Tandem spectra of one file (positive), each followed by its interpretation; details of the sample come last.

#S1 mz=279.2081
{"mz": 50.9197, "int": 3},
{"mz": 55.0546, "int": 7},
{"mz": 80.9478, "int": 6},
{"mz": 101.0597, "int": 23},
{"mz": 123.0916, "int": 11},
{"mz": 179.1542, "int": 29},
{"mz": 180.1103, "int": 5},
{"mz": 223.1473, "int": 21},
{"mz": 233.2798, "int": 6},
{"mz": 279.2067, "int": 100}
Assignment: Small ions: 123.0916 C7H11N2+, 101.0597 C5H9O2+, 55.0546 C4H7+. No confident formula. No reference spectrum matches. tR 3.3 min.

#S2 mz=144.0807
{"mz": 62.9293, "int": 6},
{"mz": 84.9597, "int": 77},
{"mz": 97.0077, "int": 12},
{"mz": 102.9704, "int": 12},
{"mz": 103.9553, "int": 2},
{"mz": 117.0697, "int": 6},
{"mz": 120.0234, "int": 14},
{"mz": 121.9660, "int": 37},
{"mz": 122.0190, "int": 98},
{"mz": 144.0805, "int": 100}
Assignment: Composition C10H10N+; not identified further. This ion alone may not settle the call. Some main peaks are unassigned, so the spectrum may be mixed. tR 3.2 min.

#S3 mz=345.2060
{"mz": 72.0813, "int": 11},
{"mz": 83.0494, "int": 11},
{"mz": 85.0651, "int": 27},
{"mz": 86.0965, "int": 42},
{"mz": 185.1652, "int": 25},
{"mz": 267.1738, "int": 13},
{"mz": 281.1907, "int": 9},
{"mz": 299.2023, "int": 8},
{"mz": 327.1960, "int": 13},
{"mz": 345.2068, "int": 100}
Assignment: Losses from the precursor: H2O to 327.1960, CH2O2 + H2O to 281.1907. Small ions: 86.0965 C5H12N+, 85.0651 C5H9O+, 83.0494 C5H7O+, 72.0813 C4H10N+. Often a marker: 86.0965 (leucine or isoleucine immonium); isomers are possible. No confident formula. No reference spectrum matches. tR 2.9 min.

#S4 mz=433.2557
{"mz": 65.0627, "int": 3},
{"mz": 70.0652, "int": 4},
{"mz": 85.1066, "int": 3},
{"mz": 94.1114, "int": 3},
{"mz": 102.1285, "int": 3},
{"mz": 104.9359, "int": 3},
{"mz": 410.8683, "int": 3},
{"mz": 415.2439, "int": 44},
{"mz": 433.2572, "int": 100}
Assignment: Composition C23H38NaO6+; not identified further. A better scan would help confirm this. tR 3.1 min.
Fragment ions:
- 415.2439 C23H36NaO5+ (H2O lost)
- 433.2572 C23H38NaO6+ (precursor)

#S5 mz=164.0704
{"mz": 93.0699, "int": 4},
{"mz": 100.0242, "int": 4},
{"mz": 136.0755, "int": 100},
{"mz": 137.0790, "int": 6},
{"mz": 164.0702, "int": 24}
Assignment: Composition C9H10NO2+; not identified further. A better scan would help confirm this. tR 3.4 min.
Fragment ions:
- 93.0699 C7H9+ (C2HNO2 lost)
- 136.0755 C8H10NO+ (CO lost)
- 164.0702 C9H10NO2+ (precursor)

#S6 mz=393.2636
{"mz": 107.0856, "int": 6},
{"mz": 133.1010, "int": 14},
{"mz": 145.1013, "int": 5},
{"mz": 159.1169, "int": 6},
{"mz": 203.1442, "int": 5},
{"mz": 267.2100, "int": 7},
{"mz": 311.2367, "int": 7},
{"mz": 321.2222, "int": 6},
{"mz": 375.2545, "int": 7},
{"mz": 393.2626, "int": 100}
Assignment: Best ion formula, uncertain: C23H37O5+. tR 3.1 min.
Fragment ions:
- 107.0856 C8H11+
- 133.1010 C10H13+
- 145.1013 C11H13+
- 159.1169 C12H15+
- 267.2100 C20H27+
- 311.2367 C22H31O+ (CH6O4 lost)
- 321.2222 C23H29O+ (H8O4 lost)
- 393.2626 C23H37O5+ (precursor)

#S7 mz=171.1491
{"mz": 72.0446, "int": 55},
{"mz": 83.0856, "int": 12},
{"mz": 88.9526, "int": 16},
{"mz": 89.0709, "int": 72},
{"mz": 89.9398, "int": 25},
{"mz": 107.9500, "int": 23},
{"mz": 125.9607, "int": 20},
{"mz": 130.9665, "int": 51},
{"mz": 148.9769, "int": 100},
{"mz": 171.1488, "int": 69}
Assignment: Best ion formula, uncertain: C9H19N2O+. tR 3.5 min.

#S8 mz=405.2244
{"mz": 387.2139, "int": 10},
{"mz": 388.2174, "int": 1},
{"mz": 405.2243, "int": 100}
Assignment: C21H34NaO6+; most likely C21H34O6 as [M+Na]+. No structure assigned. tR 3.0 min.
Ranked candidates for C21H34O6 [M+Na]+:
- Sarcostin, CC(O)C1(O)CCC2(O)C3(O)CC=C4CC(O)CCC4(C)C3CC(O)C12C: 16%
- CC(O)C1(O)CCC2(O)C3CC=C4CC(O)CCC4(C)C3C(O)C2(O)C1C: 3%
- none of these: 81%
Fragment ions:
- 387.2139 C21H32NaO5+ (H2O lost)
- 405.2243 C21H34NaO6+ (precursor)

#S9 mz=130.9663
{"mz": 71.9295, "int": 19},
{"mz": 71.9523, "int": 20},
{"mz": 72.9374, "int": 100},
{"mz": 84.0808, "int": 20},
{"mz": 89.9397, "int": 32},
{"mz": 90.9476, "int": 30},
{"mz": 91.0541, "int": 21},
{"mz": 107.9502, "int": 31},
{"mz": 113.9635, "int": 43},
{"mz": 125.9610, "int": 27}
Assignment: Likely inorganic or metal-containing ion. tR 3.5 min.

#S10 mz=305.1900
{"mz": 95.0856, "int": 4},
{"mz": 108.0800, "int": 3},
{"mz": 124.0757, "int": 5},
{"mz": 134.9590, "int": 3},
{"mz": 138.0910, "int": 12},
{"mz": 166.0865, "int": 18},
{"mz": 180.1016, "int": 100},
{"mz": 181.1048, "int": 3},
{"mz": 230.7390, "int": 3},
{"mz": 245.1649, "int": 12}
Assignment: No confident formula. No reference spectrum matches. tR 3.4 min.

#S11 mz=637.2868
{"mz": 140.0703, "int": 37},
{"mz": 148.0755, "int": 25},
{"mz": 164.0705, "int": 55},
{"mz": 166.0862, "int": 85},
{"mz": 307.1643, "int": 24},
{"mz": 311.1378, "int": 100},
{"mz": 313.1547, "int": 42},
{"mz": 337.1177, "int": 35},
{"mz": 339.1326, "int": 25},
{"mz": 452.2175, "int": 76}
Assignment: Best ion formula, uncertain: C33H41N4O9+. A better scan would help confirm this. tR 3.1 min.
Fragment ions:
- 140.0703 C7H10NO2+
- 148.0755 C9H10NO+
- 164.0705 C9H10NO2+
- 166.0862 C9H12NO2+
- 307.1643 C16H23N2O4+
- 311.1378 C18H19N2O3+
- 313.1547 C18H21N2O3+
- 337.1177 C19H17N2O4+
- 339.1326 C19H19N2O4+
- 452.2175 C25H30N3O5+

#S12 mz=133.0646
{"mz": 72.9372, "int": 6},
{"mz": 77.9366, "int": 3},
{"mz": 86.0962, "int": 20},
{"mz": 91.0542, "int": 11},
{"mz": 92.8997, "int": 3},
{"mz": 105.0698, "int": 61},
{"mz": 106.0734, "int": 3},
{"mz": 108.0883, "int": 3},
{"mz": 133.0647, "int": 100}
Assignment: Losses from the precursor: CO to 105.0698, C2H2O to 91.0542. Small ions: 105.0698 C8H9+, 91.0542 C7H7+, 86.0962 C5H12N+. Often a marker: 91.0542 (benzyl or tropylium), 86.0962 (leucine or isoleucine immonium); isomers are possible. No confident formula. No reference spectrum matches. tR 3.3 min.

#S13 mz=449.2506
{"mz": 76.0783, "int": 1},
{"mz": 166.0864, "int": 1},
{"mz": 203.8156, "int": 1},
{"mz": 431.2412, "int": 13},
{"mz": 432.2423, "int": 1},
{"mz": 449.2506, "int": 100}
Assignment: Best ion formula, uncertain: C23H38NaO7+. tR 2.7 min.
Fragment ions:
- 431.2412 C23H36NaO6+ (H2O lost)
- 449.2506 C23H38NaO7+ (precursor)

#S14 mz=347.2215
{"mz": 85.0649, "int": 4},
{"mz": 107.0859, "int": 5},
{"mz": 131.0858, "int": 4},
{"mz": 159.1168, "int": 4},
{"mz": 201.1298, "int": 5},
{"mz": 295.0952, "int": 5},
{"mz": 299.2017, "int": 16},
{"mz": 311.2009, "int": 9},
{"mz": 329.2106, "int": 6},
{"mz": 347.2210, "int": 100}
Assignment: Composition C21H31O4+; not identified further. Class: Steroids and steroid derivatives. tR 3.5 min.
Ranked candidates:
- Nodulisporisteroid P, CC(=O)C1CCC2C3=C(CCC12C)C(C)(CCC(=O)O)C(CO)C(O)C3 as [M+H-H2O]+: 8%
- CC(=O)C1CCC2C3=CC(=O)C4CC(O)C(O)CC4(C)C3CCC12C as [M+H]+: 8%
- CC(=O)C1CCC2C3CCC4=CC(=O)CCC4(CO)C3C(O)CC12C as [M+H]+ (in silico): 5%
- CC(=O)C1CCC2C3C(=O)C=C4CC(O)CCC4(C)C3C(O)CC12C as [M+H]+: 5%
- none of these: 74%
Fragment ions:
- 85.0649 C5H9O+
- 107.0859 C8H11+
- 131.0858 C10H11+
- 159.1168 C12H15+
- 311.2009 C21H27O2+ (2 H2O lost)
- 329.2106 C21H29O3+ (H2O lost)
- 347.2210 C21H31O4+ (precursor)

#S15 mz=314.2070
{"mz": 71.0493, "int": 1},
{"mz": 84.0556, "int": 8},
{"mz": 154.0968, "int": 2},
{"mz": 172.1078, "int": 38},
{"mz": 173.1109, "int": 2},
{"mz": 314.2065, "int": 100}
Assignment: [M+H]+ of C15H27N3O4; best candidate, uncertain: CC(C)=CCCC(C(=O)O)C1CN(CC(O)CCO)C(=N)N1. tR 2.8 min.
Ranked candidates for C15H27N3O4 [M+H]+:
- CC(C)=CCCC(C(=O)O)C1CN(CC(O)CCO)C(=N)N1: 55%
- none of these: 45%
Fragment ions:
- 84.0556 C3H6N3+
- 154.0968 C7H12N3O+
- 172.1078 C7H14N3O2+
- 314.2065 C15H28N3O4+ (precursor)

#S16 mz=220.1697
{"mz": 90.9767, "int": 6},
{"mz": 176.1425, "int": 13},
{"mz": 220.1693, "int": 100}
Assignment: C14H22NO+; most likely C14H21NO as [M+H]+. No structure assigned. A better scan would help confirm this. tR 3.1 min.
Fragment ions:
- 176.1425 C12H18N+ (C2H4O lost)
- 220.1693 C14H22NO+ (precursor)

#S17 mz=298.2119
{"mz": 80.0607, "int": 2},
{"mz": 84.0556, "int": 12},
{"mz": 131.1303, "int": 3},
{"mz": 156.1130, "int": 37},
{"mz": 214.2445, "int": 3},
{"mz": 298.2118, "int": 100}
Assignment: Tentative formulas, best first: C15H28N3O3+, score 0.56. Top candidate: [M+H]+ of C15H27N3O3. Assuming C15H28N3O3+: main product ions: 156.1130 C7H14N3O+, 84.0556 C3H6N3+. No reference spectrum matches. tR 3.2 min.

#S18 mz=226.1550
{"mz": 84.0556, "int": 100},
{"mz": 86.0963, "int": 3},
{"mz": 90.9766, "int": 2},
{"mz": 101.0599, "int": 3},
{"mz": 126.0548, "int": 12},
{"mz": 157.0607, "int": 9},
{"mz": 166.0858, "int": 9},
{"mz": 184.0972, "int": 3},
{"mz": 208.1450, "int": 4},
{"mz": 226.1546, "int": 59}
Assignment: C11H20N3O2+; most likely C11H19N3O2 as [M+H]+. No structure assigned. A better scan would help confirm this. tR 2.8 min.
Fragment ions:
- 84.0556 C3H6N3+
- 126.0548 C6H8NO2+
- 166.0858 C9H12NO2+ (C2H8N2 lost)
- 208.1450 C11H18N3O+ (H2O lost)
- 226.1546 C11H20N3O2+ (precursor)

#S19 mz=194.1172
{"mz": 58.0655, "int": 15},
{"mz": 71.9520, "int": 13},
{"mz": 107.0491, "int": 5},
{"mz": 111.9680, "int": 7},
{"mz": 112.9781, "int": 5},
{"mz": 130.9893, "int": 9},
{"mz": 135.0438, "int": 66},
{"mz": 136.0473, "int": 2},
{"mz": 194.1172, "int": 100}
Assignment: C11H16NO2+; most likely C11H16NO2 as [M]+. No structure assigned. tR 3.3 min.
Ranked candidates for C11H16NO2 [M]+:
- (4-carboxyphenyl)methyl-trimethylazanium, C[N+](C)(C)Cc1ccc(C(=O)O)cc1: 48%
- (3-carboxyphenyl)methyl-trimethylazanium, C[N+](C)(C)Cc1cccc(C(=O)O)c1: 3%
- none of these: 49%
Fragment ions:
- 58.0655 C3H8N+
- 107.0491 C7H7O+ (C4H9NO lost)
- 135.0438 C8H7O2+ (C3H9N lost)
- 194.1172 C11H16NO2+ (precursor)

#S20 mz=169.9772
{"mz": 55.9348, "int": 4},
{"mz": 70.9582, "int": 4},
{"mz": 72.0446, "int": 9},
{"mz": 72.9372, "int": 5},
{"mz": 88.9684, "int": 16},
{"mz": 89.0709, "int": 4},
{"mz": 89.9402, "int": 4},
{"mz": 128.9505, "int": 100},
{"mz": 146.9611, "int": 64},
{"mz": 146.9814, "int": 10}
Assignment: Likely inorganic or metal-containing ion. tR 3.0 min.

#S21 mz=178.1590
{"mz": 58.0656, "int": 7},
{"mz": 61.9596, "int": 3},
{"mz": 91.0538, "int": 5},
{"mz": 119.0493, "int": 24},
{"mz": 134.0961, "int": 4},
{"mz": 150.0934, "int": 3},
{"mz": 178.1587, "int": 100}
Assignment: Best ion formula, uncertain: C12H20N+. tR 3.1 min.

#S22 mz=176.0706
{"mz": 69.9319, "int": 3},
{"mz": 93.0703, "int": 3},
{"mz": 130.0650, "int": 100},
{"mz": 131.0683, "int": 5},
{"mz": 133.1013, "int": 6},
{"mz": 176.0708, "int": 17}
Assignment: [M+H]+ of C10H9NO2, probably Indole-3-acetic acid, O=C(O)Cc1c[nH]c2ccccc12. Class: Indoles and derivatives. tR 3.2 min.
Ranked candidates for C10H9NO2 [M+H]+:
- Indole-3-acetic acid, O=C(O)Cc1c[nH]c2ccccc12: 77%
- none of these: 23%
Fragment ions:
- 130.0650 C9H8N+ indolylmethyl (quinolinium)
- 176.0708 C10H10NO2+ (precursor)

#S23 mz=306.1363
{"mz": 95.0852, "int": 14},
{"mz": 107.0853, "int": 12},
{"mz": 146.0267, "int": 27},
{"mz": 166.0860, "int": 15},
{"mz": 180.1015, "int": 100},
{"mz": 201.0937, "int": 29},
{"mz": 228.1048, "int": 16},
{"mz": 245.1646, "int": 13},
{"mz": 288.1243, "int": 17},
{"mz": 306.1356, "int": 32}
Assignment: C13H24NO5S+; most likely C13H23NO5S as [M+H]+. No structure assigned. Class: Carboxylic acids and derivatives. A better scan would help confirm this. tR 3.3 min.
Fragment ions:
- 95.0852 C7H11+
- 107.0853 C8H11+
- 146.0267 C5H8NO2S+
- 166.0860 C9H12NO2+
- 180.1015 C10H14NO2+
- 201.0937 C10H17O2S+
- 228.1048 C11H18NO2S+ (C2H6O3 lost)
- 306.1356 C13H24NO5S+ (precursor)

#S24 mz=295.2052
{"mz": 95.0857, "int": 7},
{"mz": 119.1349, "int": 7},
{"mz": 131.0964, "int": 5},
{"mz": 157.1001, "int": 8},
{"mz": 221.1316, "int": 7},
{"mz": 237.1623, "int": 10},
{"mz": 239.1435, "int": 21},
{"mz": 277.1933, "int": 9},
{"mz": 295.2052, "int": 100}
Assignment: [M+H-H2O]+ of C21H28O2; best candidate, uncertain: dydrogesterone, CC(=O)C1CCC2C3C=CC4=CC(=O)CCC4(C)C3CCC12C. A better scan would help confirm this. tR 3.6 min.
Ranked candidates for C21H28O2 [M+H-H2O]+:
- dydrogesterone, CC(=O)C1CCC2C3C=CC4=CC(=O)CCC4(C)C3CCC12C: 69%
- CC(=O)C1CCC2C3C(=O)C=C4C=CCCC4(C)C3CCC12C: 7%
- CC(=O)C1CCC2C3C(C=O)=C4C=CCCC4(C)C3CCC12C: 4%
- none of these: 20%
Fragment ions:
- 95.0857 C7H11+
- 157.1001 C12H13+
- 221.1316 C17H17+ (C4H10O lost)
- 239.1435 C17H19O+ (C4H8 lost)
- 295.2052 C21H27O+ (precursor)

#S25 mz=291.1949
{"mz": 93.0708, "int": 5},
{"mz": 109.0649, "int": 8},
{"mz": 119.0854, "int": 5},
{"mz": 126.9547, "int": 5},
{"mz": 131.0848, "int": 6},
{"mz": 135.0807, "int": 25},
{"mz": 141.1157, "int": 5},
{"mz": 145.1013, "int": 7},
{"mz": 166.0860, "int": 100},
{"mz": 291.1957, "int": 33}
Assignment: Best ion formula, uncertain: C18H27O3+. Some main peaks are unassigned, so the spectrum may be mixed. tR 3.0 min.

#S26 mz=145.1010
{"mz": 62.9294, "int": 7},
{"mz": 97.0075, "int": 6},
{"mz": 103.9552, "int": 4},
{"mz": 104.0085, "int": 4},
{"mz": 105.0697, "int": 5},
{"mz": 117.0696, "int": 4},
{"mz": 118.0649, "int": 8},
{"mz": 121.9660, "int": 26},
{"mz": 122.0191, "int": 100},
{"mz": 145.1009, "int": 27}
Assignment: Best ion formula, uncertain: C11H13+. Possibly formed in the source. Some main peaks are unassigned, so the spectrum may be mixed. tR 3.0 min.

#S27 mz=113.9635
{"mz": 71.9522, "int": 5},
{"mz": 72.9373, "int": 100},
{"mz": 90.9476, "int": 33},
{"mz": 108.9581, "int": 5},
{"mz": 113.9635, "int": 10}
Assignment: Likely inorganic or metal-containing ion. tR 3.4 min.

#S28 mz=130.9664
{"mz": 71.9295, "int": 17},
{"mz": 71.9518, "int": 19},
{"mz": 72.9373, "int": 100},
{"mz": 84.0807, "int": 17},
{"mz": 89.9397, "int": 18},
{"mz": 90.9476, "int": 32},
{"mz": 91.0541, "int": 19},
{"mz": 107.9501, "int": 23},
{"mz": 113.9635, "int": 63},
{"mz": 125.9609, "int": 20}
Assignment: Likely inorganic or metal-containing ion. tR 2.8 min.

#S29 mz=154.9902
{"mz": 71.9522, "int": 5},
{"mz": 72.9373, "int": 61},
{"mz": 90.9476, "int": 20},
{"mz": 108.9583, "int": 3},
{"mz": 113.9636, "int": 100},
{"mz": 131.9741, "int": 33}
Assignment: Likely inorganic or metal-containing ion. tR 3.1 min.

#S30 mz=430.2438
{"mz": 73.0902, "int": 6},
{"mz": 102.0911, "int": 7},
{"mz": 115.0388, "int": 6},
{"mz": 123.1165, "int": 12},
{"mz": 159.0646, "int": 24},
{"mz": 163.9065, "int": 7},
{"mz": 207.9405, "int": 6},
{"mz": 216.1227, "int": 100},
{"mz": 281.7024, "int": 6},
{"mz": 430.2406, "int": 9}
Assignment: [M+H]+ of C21H35NO8, probably COC(=O)CCC(=O)OCCN1C(C)(C)CC(OC(=O)CCC(=O)OC)CC1(C)C. tR 3.1 min.
Ranked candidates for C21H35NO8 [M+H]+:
- COC(=O)CCC(=O)OCCN1C(C)(C)CC(OC(=O)CCC(=O)OC)CC1(C)C: 76%
- none of these: 24%
Fragment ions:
- 102.0911 C5H12NO+
- 115.0388 C5H7O3+ (piece *C(=O)CCC(=O)OC)
- 123.1165 C9H15+
- 159.0646 C7H11O4+ (piece *CCOC(=O)CCC(=O)OC)
- 216.1227 C10H18NO4+
- 430.2406 C21H36NO8+ (precursor)

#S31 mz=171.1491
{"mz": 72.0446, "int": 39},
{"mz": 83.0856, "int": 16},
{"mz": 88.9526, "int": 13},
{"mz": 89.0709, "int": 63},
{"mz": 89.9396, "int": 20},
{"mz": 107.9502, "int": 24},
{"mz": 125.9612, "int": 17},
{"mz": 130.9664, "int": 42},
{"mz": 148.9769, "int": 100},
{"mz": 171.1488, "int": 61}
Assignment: Best ion formula, uncertain: C9H19N2O+. Some main peaks are unassigned, so the spectrum may be mixed. tR 3.1 min.

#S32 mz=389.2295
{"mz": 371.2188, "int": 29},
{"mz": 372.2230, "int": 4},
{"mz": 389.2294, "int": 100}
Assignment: [M+Na]+ of C21H34O5; best candidate, uncertain: Arbaprostil, CCCCCC(C)(O)C=CC1C(O)CC(=O)C1CC=CCCCC(=O)O. tR 3.4 min.
Ranked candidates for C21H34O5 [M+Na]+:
- Arbaprostil, CCCCCC(C)(O)C=CC1C(O)CC(=O)C1CC=CCCCC(=O)O: 65%
- Prostaglandin E2 methyl ester, CCCCCC(O)C=CC1C(O)CC(=O)C1CC=CCCCC(=O)OC: 4%
- CCCCCC(O)C=CC1C(CCCCCCC(=O)O)=C(C=O)CC1O: 3%
- none of these: 28%
Fragment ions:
- 371.2188 C21H32NaO4+ (H2O lost)
- 389.2294 C21H34NaO5+ (precursor)

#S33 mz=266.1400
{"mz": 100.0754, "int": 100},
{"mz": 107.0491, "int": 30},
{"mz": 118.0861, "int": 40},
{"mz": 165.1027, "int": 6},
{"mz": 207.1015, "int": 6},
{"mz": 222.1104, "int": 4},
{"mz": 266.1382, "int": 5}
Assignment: Small ions: 118.0861 C5H12NO2+, 107.0491 C7H7O+, 100.0754 C5H10NO+. No confident formula. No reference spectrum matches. tR 2.8 min.

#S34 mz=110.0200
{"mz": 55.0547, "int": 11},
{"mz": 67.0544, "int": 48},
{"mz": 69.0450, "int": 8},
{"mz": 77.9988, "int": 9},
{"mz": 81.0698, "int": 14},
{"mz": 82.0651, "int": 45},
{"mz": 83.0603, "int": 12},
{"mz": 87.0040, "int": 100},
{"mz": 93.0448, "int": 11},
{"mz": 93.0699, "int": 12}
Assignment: Likely magnesium adduct ion: MgC2H4N3O+. A better scan would help confirm this. tR 3.1 min.

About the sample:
Species: Rattus
Mass spectrometer: Q Exactive
Preparation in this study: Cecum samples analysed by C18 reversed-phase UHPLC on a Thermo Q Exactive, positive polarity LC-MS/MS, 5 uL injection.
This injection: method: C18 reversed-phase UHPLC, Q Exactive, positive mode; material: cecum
Dataset: SEED - Rat Cecum
